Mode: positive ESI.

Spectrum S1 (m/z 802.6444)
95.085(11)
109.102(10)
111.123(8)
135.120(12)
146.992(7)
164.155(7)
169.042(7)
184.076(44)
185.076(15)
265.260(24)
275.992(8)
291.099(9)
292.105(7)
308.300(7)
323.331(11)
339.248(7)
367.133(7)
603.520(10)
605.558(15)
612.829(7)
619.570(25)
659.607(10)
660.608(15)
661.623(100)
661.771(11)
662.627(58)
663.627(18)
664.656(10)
Mass differences fit C2H8NO4P to 661.623. Fragments with one fitting formula: 95.085 C7H11+. No formula scored well. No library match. Retention 394 s.

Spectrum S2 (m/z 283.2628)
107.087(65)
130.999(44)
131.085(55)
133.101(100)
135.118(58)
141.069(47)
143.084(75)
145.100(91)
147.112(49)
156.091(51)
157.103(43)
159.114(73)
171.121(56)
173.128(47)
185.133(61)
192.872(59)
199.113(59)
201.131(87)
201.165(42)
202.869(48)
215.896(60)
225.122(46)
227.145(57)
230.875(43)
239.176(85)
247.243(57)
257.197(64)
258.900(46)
Ion formula probably C18H35O2+. Much of the strong signal is not assigned to this ion. Retention 401 s.

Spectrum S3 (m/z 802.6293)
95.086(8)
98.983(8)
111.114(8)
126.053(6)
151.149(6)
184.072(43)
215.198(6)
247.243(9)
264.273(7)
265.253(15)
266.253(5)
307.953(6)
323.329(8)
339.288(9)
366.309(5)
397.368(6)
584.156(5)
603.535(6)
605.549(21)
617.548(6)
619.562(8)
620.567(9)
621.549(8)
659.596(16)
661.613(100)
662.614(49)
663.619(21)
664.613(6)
Ion formula probably C45H89NO8P+. Retention 402 s.
Peak formulas, by exact mass: m/z 95.086 C7H11+ | m/z 98.983 H4O4P+ | m/z 151.149 C11H19+ | m/z 184.072 C5H15NO4P+ | m/z 247.243 C18H31+ | m/z 265.253 C18H33O+ | m/z 323.329 C22H43O+ | m/z 339.288 C21H39O3+ | m/z 366.309 C19H45NO3P+ | m/z 397.368 C25H49O3+ | m/z 603.535 C39H71O4+ | m/z 605.549 C39H73O4+ | m/z 617.548 C40H73O4+ | m/z 619.562 C40H75O4+ | m/z 659.596 C43H79O4+ | m/z 661.613 C43H81O4+

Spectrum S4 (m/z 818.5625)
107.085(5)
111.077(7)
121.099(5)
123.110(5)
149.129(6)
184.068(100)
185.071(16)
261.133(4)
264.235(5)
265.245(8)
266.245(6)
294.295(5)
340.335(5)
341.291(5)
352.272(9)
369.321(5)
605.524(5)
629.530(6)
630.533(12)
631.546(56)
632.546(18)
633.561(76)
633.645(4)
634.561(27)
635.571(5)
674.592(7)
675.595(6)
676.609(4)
Ion formula probably C47H81NO8P+. A better scan would help confirm this. Retention 415 s.

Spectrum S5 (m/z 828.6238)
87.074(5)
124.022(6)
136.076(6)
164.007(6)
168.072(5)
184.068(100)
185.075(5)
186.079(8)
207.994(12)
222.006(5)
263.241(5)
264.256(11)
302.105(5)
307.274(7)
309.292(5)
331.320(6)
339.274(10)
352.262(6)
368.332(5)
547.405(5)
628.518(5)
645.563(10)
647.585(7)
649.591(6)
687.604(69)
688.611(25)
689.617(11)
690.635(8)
Mass differences fit C2H8NO4P to 687.604. Fragments with one fitting formula: 136.076 C8H10NO+. No formula scored well. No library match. Retention 415 s.

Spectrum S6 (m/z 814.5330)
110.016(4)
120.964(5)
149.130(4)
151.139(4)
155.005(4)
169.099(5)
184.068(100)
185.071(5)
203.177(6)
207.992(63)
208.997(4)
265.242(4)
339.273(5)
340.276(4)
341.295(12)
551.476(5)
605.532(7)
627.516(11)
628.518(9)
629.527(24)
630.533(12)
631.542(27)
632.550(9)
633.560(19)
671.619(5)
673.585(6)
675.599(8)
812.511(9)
Ion formula probably C47H77NO8P+. Retention 418 s.
Peak formulas, by exact mass: m/z 169.099 C6H18O3P+ | m/z 203.177 C15H23+ | m/z 631.542 C44H71O2+ | m/z 633.560 C44H73O2+

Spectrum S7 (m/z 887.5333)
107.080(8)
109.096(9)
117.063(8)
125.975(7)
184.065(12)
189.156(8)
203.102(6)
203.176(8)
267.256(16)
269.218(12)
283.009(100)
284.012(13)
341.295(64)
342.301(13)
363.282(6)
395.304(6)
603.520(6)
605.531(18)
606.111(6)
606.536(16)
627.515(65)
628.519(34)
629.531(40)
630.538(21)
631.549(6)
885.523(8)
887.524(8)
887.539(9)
Fragments with one fitting formula: 107.080 C3H11N2O2+. No formula scored well. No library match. Retention 420 s.

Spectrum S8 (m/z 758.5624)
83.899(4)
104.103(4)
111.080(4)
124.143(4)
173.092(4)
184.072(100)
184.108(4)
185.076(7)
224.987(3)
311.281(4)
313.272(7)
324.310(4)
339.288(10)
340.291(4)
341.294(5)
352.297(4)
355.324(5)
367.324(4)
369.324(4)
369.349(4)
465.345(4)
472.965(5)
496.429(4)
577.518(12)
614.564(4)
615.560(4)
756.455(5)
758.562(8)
Probably PC 34:2, C42H80NO8P, as [M+H]+. Retention 426 s.
Peak formulas, by exact mass: m/z 184.072 C5H15NO4P+ | m/z 313.272 C19H37O3+ | m/z 339.288 C21H39O3+ | m/z 577.518 C37H69O4+ | m/z 758.562 C42H81NO8P+ precursor

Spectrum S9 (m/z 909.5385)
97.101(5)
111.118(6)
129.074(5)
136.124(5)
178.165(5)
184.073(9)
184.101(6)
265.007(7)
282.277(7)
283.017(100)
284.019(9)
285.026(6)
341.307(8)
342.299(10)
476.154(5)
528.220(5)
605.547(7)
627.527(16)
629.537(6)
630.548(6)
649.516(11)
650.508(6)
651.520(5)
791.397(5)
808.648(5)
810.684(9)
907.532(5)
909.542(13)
Fragments with one fitting formula: 111.118 C8H15+, 97.101 C7H13+. No formula scored well. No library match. Retention 426 s.

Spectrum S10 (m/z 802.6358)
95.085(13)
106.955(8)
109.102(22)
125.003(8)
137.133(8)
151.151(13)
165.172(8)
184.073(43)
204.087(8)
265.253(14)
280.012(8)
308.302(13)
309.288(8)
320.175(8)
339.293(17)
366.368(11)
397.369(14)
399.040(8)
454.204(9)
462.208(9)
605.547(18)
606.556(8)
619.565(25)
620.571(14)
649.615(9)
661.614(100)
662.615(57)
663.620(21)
Mass differences fit C2H8NO4P to 661.614. Fragments with one fitting formula: 137.133 C10H17+, 109.102 C8H13+, 95.085 C7H11+. No formula scored well. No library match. Retention 437 s.

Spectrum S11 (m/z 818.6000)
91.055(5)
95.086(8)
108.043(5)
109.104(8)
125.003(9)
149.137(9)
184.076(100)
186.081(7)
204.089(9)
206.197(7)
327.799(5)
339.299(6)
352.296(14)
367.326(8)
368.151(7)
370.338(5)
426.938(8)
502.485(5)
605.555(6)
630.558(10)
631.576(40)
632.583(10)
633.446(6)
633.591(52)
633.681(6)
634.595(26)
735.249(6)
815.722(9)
Fragments with one fitting formula: 95.086 C7H11+. No formula scored well. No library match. Retention 448 s.

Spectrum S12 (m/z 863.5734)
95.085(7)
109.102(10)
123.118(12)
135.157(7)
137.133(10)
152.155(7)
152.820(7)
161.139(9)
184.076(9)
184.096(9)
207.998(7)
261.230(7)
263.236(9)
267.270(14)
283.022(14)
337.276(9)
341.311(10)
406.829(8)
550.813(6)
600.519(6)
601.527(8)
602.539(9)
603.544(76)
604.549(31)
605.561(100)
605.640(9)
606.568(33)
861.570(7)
Fragments with one fitting formula: 161.139 C6H17N4O+, 137.133 C10H17+, 95.085 C7H11+. No formula scored well. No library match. Retention 448 s.

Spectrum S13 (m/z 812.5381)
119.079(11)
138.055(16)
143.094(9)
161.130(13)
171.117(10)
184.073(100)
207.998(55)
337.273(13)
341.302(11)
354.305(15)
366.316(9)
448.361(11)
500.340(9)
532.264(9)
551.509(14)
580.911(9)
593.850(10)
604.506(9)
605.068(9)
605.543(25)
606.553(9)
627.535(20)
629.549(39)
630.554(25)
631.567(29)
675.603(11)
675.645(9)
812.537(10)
Likely formula C44H78NO10P ([M+H]+, ion C44H79NO10P+). Class: Glycerophospholipids. A better scan would help confirm this. Retention 450 s.
Peak formulas, by exact mass: m/z 138.055 C7H8NO2+ | m/z 171.117 C13H15+ | m/z 184.073 C5H15NO4P+ | m/z 337.273 C21H37O3+ | m/z 341.302 C21H41O3+ | m/z 366.316 C26H40N+ | m/z 448.361 C24H50NO6+ | m/z 532.264 C25H43NO9P+ | m/z 627.535 C41H71O4+ | m/z 629.549 C41H73O4+ | m/z 631.567 C41H75O4+ | m/z 812.537 C44H79NO10P+ precursor

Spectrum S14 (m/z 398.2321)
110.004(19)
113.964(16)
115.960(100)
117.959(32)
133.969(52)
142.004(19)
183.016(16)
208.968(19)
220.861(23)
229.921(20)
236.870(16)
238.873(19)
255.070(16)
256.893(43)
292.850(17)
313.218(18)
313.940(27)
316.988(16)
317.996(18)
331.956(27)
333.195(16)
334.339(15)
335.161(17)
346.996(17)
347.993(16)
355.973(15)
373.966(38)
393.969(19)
Ion formula probably C24H32NO4+. Much of the strong signal is not assigned to this ion. Retention 545 s.

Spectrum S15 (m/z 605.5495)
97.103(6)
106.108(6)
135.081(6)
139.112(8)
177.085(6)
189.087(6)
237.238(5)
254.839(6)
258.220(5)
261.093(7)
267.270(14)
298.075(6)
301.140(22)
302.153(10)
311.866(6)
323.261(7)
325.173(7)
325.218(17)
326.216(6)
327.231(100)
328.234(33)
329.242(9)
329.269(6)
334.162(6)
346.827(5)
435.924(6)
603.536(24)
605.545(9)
Ion formula probably C39H73O4+. Retention 630 s.

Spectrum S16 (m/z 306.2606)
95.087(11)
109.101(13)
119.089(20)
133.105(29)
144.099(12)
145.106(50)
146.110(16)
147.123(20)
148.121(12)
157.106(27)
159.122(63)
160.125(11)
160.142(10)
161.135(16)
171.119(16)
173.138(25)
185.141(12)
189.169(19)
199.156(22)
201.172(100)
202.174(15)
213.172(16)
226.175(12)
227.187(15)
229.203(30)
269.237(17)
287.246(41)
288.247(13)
Fragments with one fitting formula: 147.123 C5H15N4O+. No formula scored well. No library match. Retention 634 s.

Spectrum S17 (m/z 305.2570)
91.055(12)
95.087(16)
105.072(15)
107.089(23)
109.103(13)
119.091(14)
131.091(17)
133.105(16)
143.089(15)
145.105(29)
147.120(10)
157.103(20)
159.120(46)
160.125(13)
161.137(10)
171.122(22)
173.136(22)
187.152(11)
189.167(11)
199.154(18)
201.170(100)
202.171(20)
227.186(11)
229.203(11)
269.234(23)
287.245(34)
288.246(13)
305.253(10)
Mass differences fit H2O to 287.245. Fragments with one fitting formula: 91.055 C7H7+. No formula scored well. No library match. Retention 636 s.

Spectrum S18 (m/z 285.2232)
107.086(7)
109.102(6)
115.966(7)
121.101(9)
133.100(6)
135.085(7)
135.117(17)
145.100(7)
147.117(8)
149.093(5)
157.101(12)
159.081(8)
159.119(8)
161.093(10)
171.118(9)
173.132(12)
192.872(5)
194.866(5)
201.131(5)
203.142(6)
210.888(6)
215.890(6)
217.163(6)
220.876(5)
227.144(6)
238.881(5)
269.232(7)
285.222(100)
Ion formula probably C20H29O+. A better scan would help confirm this. Retention 642 s.

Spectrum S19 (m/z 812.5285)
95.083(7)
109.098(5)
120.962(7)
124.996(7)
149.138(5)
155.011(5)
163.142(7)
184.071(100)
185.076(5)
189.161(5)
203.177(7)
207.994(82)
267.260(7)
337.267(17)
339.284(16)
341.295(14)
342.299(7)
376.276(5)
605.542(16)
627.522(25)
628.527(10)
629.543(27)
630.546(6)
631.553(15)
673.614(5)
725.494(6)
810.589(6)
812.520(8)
Ion formula probably C40H79NO13P+. Retention 654 s.
Peak formulas, by exact mass: m/z 203.177 C15H23+ | m/z 627.522 C37H71O7+ | m/z 631.553 C37H75O7+ | m/z 725.494 C37H74O11P+ (loss of C3H5NO2) | m/z 812.520 C40H79NO13P+ precursor

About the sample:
Instrument: maXis
This injection: method: aqueous extract, maXis; run type: blank
Project: Human dataset
MassIVE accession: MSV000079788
